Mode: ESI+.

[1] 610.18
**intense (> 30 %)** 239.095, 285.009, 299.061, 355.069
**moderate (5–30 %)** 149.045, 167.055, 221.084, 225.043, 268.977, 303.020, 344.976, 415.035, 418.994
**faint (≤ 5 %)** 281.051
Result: Likely siloxane background ion. RT = 526 s

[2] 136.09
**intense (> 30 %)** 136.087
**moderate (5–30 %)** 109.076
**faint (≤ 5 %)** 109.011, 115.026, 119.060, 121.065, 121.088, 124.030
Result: No formula scored well. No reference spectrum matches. RT = 525 s

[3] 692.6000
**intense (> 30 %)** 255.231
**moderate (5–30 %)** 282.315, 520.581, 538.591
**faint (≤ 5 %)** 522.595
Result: No formula scored well. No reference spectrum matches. RT = 524 s

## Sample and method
The study covers: Homo sapiens, Felis catus
Instrument: qExactive
This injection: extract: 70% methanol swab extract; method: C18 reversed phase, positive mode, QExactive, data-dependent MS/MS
Data set: Fermentation Festival Samples GNPS
MassIVE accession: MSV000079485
